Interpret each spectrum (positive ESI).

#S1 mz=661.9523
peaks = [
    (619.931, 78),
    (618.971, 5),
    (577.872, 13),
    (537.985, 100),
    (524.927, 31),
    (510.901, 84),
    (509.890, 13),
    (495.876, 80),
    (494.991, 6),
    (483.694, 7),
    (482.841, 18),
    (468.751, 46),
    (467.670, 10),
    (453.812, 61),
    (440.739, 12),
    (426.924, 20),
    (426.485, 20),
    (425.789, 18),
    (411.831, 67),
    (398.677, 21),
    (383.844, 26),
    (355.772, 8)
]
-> Likely inorganic or metal-containing ion. Confidence 0.65. RT 50.7 min.

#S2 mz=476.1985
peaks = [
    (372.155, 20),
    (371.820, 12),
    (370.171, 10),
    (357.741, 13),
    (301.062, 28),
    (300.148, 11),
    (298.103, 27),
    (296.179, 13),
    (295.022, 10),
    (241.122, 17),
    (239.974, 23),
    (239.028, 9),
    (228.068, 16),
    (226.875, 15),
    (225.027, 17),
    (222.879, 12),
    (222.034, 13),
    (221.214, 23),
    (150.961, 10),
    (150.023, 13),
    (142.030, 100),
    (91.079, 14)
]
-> No confident formula. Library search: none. RT 50.8 min.

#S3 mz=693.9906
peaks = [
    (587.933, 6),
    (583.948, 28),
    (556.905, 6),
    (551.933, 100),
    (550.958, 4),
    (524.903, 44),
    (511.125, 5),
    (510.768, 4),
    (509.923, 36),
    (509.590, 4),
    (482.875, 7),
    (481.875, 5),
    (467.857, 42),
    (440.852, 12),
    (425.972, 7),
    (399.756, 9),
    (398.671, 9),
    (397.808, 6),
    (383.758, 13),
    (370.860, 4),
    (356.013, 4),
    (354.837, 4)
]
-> Likely inorganic or metal-containing ion. Confidence 0.65. RT 50.7 min.

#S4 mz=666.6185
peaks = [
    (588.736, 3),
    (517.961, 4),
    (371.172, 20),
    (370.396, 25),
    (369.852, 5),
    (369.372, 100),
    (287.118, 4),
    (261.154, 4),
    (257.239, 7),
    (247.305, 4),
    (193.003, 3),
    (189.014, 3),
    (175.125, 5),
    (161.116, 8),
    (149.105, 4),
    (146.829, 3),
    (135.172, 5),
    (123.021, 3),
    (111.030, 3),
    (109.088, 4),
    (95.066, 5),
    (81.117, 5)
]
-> Likely formula C45H76O2 ([M+NH4]+, ion C45H80NO2+). Likely class: Steroids and steroid derivatives. This scan alone may not settle the call. Confidence 0.93. RT 50.7 min.
Fragment ions: m/z 369.372 C24H49O2+

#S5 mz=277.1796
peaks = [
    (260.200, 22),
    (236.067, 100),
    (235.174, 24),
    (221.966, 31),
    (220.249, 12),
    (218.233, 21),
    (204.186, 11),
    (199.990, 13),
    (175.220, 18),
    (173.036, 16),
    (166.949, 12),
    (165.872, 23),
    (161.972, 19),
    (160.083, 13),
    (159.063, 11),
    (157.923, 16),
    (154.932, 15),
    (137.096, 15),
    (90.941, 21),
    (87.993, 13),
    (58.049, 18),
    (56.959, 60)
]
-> Ion formula probably C17H25O3+. This ion alone may not settle the call. Some main peaks are unassigned, so the spectrum may be mixed. RT 50.7 min.

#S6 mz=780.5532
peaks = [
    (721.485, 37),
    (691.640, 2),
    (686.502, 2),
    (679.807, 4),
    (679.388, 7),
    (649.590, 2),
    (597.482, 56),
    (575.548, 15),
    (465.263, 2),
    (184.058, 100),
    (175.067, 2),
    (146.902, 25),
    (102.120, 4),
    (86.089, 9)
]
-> Ion formula probably C44H79NO8P+. RT 50.8 min.

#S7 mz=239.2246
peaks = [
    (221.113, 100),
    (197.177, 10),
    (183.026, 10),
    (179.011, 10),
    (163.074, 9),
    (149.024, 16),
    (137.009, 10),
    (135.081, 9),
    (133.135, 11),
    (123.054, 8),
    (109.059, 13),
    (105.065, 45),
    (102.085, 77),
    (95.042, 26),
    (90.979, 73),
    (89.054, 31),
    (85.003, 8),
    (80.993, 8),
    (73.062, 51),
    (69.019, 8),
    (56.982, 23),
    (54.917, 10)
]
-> No confident formula. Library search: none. RT 50.7 min.

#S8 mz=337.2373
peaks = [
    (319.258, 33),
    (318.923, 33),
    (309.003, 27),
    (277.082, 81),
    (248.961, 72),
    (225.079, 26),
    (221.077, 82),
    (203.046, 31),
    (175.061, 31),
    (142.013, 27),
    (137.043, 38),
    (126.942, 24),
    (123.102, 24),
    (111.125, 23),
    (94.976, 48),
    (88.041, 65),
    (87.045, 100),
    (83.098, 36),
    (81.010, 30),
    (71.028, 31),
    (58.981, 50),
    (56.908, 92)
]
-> Ion formula probably C20H33O4+. Some main peaks are unassigned, so the spectrum may be mixed. RT 50.7 min.

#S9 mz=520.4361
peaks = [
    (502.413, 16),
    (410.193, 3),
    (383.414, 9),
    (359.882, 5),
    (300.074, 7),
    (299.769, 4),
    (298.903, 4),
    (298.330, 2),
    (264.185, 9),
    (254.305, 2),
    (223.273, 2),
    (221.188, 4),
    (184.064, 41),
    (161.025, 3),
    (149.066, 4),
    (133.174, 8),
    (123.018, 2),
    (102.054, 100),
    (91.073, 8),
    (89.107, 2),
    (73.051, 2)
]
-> Ion formula probably C32H58NO4+. Confidence 0.54. RT 50.8 min.
Fragment ions: m/z 102.054 C4H8NO2+

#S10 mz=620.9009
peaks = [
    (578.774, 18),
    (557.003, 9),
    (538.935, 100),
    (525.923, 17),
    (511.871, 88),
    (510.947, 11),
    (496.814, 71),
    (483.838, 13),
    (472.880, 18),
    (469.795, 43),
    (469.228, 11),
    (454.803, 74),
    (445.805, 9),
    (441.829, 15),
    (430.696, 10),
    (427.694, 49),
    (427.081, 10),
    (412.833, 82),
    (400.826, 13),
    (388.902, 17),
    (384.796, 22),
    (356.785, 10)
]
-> Likely inorganic or metal-containing ion. Confidence 0.65. RT 50.7 min.

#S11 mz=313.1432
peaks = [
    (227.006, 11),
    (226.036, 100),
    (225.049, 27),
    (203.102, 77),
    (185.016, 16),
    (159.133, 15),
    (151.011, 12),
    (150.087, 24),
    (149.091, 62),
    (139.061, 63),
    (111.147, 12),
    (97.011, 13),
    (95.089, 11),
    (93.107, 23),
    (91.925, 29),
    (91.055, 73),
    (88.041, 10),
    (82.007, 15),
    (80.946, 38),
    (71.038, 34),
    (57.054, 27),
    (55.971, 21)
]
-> No confident formula. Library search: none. RT 50.7 min.

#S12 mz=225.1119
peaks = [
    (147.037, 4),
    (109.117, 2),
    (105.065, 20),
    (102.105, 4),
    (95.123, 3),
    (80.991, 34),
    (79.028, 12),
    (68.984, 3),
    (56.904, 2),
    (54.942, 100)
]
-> The ion is C12H17O4+. This scan alone may not settle the call. Some main peaks are unassigned, so the spectrum may be mixed. RT 50.8 min.

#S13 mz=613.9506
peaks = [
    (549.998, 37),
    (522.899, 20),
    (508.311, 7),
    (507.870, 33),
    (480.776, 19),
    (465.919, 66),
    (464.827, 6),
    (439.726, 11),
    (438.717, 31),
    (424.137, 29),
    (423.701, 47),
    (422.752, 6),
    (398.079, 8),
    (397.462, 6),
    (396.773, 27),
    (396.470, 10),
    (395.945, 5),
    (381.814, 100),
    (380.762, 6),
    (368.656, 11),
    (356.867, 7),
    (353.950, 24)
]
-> Likely inorganic or metal-containing ion. Confidence 0.65. RT 50.7 min.

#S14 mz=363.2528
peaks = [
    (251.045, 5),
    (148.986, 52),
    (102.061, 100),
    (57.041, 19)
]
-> The ion is C22H35O4+. This scan alone may not settle the call. Some main peaks are unassigned, so the spectrum may be mixed. RT 50.7 min.

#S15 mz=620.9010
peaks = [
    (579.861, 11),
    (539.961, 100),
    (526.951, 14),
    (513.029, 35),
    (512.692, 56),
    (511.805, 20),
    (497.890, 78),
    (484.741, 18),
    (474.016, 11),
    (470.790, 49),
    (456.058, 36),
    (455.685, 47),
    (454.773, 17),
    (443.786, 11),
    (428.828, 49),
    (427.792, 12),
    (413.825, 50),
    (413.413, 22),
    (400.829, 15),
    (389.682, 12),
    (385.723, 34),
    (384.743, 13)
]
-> Likely inorganic or metal-containing ion. Confidence 0.65. RT 50.8 min.

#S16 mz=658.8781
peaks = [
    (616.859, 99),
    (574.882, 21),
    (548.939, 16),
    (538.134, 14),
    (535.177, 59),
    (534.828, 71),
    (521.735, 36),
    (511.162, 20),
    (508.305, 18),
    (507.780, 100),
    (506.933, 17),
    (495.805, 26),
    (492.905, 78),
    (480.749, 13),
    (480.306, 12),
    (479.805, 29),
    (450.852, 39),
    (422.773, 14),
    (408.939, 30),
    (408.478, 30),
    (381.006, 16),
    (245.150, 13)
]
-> Likely inorganic or metal-containing ion. Confidence 0.65. RT 50.8 min.

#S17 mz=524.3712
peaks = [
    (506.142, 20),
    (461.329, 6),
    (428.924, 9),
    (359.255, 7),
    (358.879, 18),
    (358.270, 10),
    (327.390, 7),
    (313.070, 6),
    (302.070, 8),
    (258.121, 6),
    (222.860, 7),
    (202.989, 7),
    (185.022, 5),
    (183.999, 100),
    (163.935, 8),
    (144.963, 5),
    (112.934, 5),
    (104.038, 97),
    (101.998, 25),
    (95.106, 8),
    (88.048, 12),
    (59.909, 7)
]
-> Ion formula probably C26H55NO7P+. RT 50.7 min.

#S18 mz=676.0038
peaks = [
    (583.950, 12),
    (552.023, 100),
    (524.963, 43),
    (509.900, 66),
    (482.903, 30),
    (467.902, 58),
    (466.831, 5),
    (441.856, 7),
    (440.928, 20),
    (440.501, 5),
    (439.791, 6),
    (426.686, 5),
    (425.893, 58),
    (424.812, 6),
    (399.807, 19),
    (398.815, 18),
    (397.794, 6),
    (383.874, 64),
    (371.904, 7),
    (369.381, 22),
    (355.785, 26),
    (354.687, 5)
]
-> Likely inorganic or metal-containing ion. Confidence 0.65. RT 50.8 min.

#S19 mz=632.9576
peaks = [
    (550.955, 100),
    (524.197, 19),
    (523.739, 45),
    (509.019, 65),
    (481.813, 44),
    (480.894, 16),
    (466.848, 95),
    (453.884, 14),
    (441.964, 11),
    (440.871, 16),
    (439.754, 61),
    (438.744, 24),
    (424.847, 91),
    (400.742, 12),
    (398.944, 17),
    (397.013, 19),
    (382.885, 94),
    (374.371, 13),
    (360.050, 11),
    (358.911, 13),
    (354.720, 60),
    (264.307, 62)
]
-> Likely inorganic or metal-containing ion. Confidence 0.65. RT 50.7 min.

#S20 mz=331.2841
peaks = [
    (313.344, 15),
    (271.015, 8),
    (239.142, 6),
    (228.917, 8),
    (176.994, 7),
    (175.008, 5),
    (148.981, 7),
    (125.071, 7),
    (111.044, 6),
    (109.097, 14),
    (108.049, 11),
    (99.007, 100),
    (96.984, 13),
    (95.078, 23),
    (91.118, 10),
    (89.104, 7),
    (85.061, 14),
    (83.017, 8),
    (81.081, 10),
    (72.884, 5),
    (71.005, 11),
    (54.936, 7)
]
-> Ion formula probably C19H39O4+. RT 50.7 min.

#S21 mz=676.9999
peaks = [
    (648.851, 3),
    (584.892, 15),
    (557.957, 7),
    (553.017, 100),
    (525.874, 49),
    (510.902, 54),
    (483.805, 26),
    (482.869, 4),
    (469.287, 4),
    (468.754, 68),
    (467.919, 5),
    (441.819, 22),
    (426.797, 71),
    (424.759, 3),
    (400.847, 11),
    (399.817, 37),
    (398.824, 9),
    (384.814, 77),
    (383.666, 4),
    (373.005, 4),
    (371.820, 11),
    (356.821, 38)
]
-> Likely inorganic or metal-containing ion. Confidence 0.65. RT 50.8 min.

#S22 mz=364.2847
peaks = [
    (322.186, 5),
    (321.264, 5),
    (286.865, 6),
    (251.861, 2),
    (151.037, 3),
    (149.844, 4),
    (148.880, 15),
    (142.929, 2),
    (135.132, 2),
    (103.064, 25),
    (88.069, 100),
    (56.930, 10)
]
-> Ion formula probably C22H38NO3+. Some main peaks are unassigned, so the spectrum may be mixed. RT 50.7 min.

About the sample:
Source: Homo sapiens
Mass spectrometer: Orbitrap Eclipse
Preparation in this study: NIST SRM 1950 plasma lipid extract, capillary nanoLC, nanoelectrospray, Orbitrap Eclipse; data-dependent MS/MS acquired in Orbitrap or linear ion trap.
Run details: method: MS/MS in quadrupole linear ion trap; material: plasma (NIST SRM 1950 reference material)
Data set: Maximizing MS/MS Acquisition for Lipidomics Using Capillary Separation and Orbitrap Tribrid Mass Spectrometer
